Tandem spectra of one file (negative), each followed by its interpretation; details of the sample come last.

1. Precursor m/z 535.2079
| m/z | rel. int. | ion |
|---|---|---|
| 88.988 | 8 | C2HO4- |
| 97.029 | 5 | C5H5O2- |
| 109.029 | 22 | C6H5O2- |
| 121.029 | 5 | C7H5O2- |
| 123.045 | 13 | C7H7O2- |
| 125.025 | 14 | C6H5O3- |
| 137.024 | 8 | C7H5O3- |
| 142.066 | 4 | C10H8N- |
| 151.040 | 9 | C8H7O3- |
| 161.061 | 5 | C10H9O2- |
| 165.020 | 4 | C8H5O4- |
| 203.071 | 12 | C12H11O3- |
| 205.050 | 6 | C11H9O4- |
| 245.081 | 17 | C14H13O4- |
| 289.072 | 100 | C15H13O6- |
| 290.074 | 4 |  |
Identity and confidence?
Best ion formula, uncertain: C29H31N2O8-. Collision energy 27.5.

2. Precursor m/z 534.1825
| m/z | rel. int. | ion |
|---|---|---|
| 59.014 | 5 | C2H3O2- |
| 61.988 | 13 |  |
| 78.959 | 8 |  |
| 141.019 | 10 | C6H5O4- |
| 143.107 | 5 | C8H15O2- |
| 152.996 | 9 |  |
| 153.019 | 6 | C7H5O4- |
| 165.020 | 6 | C8H5O4- |
| 181.014 | 4 | C8H5O5- |
| 182.022 | 100 | C8H6O5-• |
| 183.030 | 65 | C8H7O5- |
| 471.187 | 86 |  |
| 472.190 | 6 |  |
Identity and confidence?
Best ion formula, uncertain: C22H32NO14-. Collision energy 27.5.

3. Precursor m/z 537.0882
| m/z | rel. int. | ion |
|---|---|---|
| 60.993 | 18 | CHO3- |
| 88.988 | 100 | C2HO4- |
| 151.004 | 9 |  |
| 178.998 | 4 |  |
| 255.030 | 10 |  |
| 271.024 | 21 |  |
| 300.027 | 40 | C15H8O7-• |
| 301.035 | 30 | C15H9O7- |
| 447.093 | 73 | C21H19O11- |
| 448.095 | 5 |  |
Which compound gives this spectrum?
Best ion formula, uncertain: C23H21O15-. Likely class: Flavonoids. Collision energy 27.5.

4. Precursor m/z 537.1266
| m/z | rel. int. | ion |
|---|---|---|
| 59.014 | 6 | C2H3O2- |
| 91.019 | 8 |  |
| 105.019 | 59 | C3H5O4- |
| 109.029 | 18 | C6H5O2- |
| 135.009 | 29 |  |
| 145.087 | 5 | C7H13O3- |
| 153.019 | 73 | C7H5O4- |
| 227.035 | 27 | C13H7O4- |
| 229.050 | 5 | C13H9O4- |
| 255.030 | 47 |  |
| 256.036 | 5 |  |
| 284.033 | 52 | C15H8O6-• |
| 285.040 | 54 | C15H9O6- |
| 429.103 | 6 | C18H21O12- |
| 431.098 | 100 | C21H19O10- |
| 432.102 | 5 |  |
Annotation?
Best ion formula, uncertain: C24H25O14-. Collision energy 27.5.

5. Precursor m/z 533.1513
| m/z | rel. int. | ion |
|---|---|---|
| 59.014 | 9 | C2H3O2- |
| 61.988 | 11 |  |
| 88.988 | 12 | C2HO4- |
| 145.029 | 5 | C9H5O2- |
| 161.024 | 8 | C9H5O3- |
| 181.013 | 5 |  |
| 182.022 | 13 | C8H6O5-• |
| 183.030 | 28 | C8H7O5- |
| 208.037 | 7 |  |
| 209.046 | 8 | C10H9O5- |
| 209.082 | 20 | C11H13O4- |
| 225.055 | 6 |  |
| 230.058 | 7 |  |
| 237.040 | 6 | C11H9O6- |
| 237.076 | 38 | C12H13O5- |
| 245.082 | 13 | C14H13O4- |
| 252.100 | 8 |  |
| 280.095 | 35 | C14H16O6-• |
| 281.102 | 15 | C14H17O6- |
| 371.098 | 14 | C16H19O10- |
| 443.155 | 100 | C20H27O11- |
| 444.160 | 5 |  |
Annotation?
Best ion formula, uncertain: C22H29O15-. Collision energy 27.5.

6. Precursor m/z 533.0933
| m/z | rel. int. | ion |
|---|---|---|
| 59.014 | 6 | C2H3O2- |
| 61.988 | 8 |  |
| 71.014 | 4 | C3H3O2- |
| 101.025 | 4 | C4H5O3- |
| 191.035 | 6 | C10H7O4- |
| 227.035 | 28 | C13H7O4- |
| 229.050 | 10 | C13H9O4- |
| 255.030 | 62 |  |
| 257.046 | 7 | C14H9O5- |
| 284.033 | 82 | C15H8O6-• |
| 285.040 | 100 | C15H9O6- |
| 286.044 | 5 |  |
| 353.102 | 8 | C20H17O6- |
| 489.103 | 61 | C23H21O12- |
Best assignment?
[M-H]- of C24H22O14; a weak lead is UNII-Y21Y84KXUM, O=C(O)CC(=O)OCC1OC(Oc2c(-c3ccc(O)cc3)oc3cc(O)cc(O)c3c2=O)C(O)C(O)C1O or something close to it. Collision energy 27.5.
Ranked candidates for C24H22O14 [M-H]-: UNII-Y21Y84KXUM, O=C(O)CC(=O)OCC1OC(Oc2c(-c3ccc(O)cc3)oc3cc(O)cc(O)c3c2=O)C(O)C(O)C1O: 0.35; O=C(O)CC(=O)OC1C(CO)OC(Oc2c(-c3ccc(O)cc3)oc3cc(O)cc(O)c3c2=O)C(O)C1O: 0.08; O=C(O)CC(=O)OC1C(O)C(CO)OC(Oc2c(-c3ccc(O)cc3)oc3cc(O)cc(O)c3c2=O)C1O: 0.07; other: 0.50

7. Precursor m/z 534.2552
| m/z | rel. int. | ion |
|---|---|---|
| 61.988 | 100 |  |
| 112.988 | 15 | C4HO4- |
| 154.999 | 7 |  |
| 279.232 | 4 | C18H31O2- |
What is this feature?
Best ion formula, uncertain: C24H40NO12-. Collision energy 27.5.

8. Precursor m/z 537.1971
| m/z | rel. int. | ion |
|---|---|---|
| 137.024 | 7 | C7H5O3- |
| 153.019 | 5 | C7H5O4- |
| 165.019 | 7 | C8H5O4- |
| 181.014 | 9 | C8H5O5- |
| 182.022 | 100 | C8H6O5-• |
| 183.030 | 89 | C8H7O5- |
| 537.197 | 81 | C26H33O12- precursor |
Identity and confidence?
Best ion formula, uncertain: C26H33O12-. Collision energy 27.5.

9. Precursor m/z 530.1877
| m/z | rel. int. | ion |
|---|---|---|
| 59.014 | 5 | C2H3O2- |
| 61.988 | 13 |  |
| 104.036 | 5 | C3H6NO3- |
| 119.050 | 9 | C8H7O- |
| 163.040 | 14 | C9H7O3- |
| 165.019 | 8 | C8H5O4- |
| 182.022 | 29 | C8H6O5-• |
| 183.030 | 28 | C8H7O5- |
| 191.034 | 5 | C10H7O4- |
| 193.051 | 4 | C10H9O4- |
| 205.050 | 15 | C11H9O4- |
| 207.030 | 4 | C10H7O5- |
| 233.045 | 29 | C12H9O5- |
| 235.097 | 14 | C13H15O4- |
| 262.084 | 54 | C14H14O5-• |
| 263.092 | 20 |  |
| 345.082 | 39 | C14H17O10- |
| 425.145 | 100 | C20H25O10- |
| 426.149 | 6 |  |
What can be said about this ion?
Best ion formula, uncertain: C23H32NO13-. Collision energy 27.5.

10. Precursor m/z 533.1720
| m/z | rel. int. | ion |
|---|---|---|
| 85.029 | 9 | C4H5O2- |
| 191.056 | 100 | C7H11O6- |
What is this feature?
Best ion formula, uncertain: C19H33O17-. Collision energy 27.5.

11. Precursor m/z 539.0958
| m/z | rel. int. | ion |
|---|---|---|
| 61.988 | 7 |  |
| 133.029 | 5 | C8H5O2- |
| 135.045 | 91 | C8H7O2- |
| 161.024 | 21 | C9H5O3- |
| 179.035 | 100 | C9H7O4- |
| 203.035 | 9 | C11H7O4- |
| 503.119 | 42 | C24H23O12- |
Which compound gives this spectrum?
C24H24ClO12-; most likely C24H24O12 as [M+Cl]-. No structure assigned. Collision energy 27.5.
Ranked candidates for C24H24O12 [M+Cl]-: O=C(C=Cc1ccc(O)c(O)c1)OC1OC(CO)C(O)C(OC(=O)C=Cc2ccc(O)c(O)c2)C1O: 0.08; O=C(C=Cc1ccc(O)c(O)c1)OC1OC(CO)C(OC(=O)C=Cc2ccc(O)c(O)c2)C(O)C1O: 0.04; other: 0.88

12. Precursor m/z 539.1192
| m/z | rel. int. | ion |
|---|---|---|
| 182.022 | 7 |  |
| 183.029 | 8 | C8H7O5- |
| 247.076 | 8 | C17H11O2- |
| 262.063 | 6 |  |
| 291.066 | 100 | C18H11O4- |
| 292.069 | 5 |  |
| 495.129 | 61 | C26H23O10- |
| 496.132 | 5 |  |
Annotation?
C27H23O12-; most likely C27H24O12 as [M-H]-. No structure assigned. Collision energy 27.5.
Ranked candidates for C27H24O12 [M-H]-: O=C(O)CC(=O)OCC1OC(Oc2c(O)cc3c4c(ccc(-c5ccccc5)c24)C(=O)OC3)C(O)C(O)C1O: 0.24; other: 0.76

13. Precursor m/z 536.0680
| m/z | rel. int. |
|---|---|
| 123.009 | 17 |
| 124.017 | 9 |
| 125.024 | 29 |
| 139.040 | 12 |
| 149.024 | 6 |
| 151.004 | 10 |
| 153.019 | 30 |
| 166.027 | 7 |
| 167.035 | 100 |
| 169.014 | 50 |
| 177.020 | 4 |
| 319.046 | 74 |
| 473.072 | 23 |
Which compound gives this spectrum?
Candidate ion formulas, none certain: C22H18NO15- (score 0.87, explains 100%). Top candidate: [M-H]- of C22H19NO15. If C22H18NO15-: assigned ions: 319.046 C15H11O8-, 177.020 C9H5O4-, 169.014 C7H5O5-, 167.035 C8H7O4-, 153.019 C7H5O4-, 149.024 C8H5O3-, 139.040 C7H7O3-, 125.024 C6H5O3-. Collision energy 27.5.

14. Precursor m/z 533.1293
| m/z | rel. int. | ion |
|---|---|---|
| 61.988 | 6 |  |
| 81.035 | 5 | C5H5O- |
| 96.960 | 42 |  |
| 98.956 | 39 |  |
| 98.964 | 7 |  |
| 105.035 | 8 | C7H5O- |
| 109.030 | 5 | C6H5O2- |
| 119.050 | 6 | C8H7O- |
| 123.045 | 13 | C7H7O2- |
| 133.029 | 7 | C8H5O2- |
| 135.045 | 9 | C8H7O2- |
| 149.024 | 40 | C8H5O3- |
| 161.024 | 24 | C9H5O3- |
| 165.056 | 20 | C9H9O3- |
| 167.035 | 6 | C8H7O4- |
| 191.035 | 100 | C10H7O4- |
| 209.045 | 38 | C10H9O5- |
| 323.078 | 8 | C15H15O8- |
| 360.090 | 9 |  |
| 371.113 | 4 | C20H19O7- |
| 489.138 | 6 |  |
| 533.129 | 68 | C25H25O13- precursor |
Best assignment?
Best ion formula, uncertain: C25H25O13-. Collision energy 27.5.

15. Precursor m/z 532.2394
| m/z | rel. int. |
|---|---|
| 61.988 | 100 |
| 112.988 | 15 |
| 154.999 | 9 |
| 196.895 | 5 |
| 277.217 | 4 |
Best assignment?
Candidate ion formulas, none certain: C24H38NO12- (score 0.90, explains 78%). If C24H38NO12-: fragment formulas: 277.217 C18H29O2-, 112.988 C4HO4-. Collision energy 27.5.

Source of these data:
Study organism: Pleuropterus multiflorus
Mass spectrometer: Q Exactive
Data set: Reference metabolome of Pleuropterus multiflorus, several tissues, redundant spectra removed
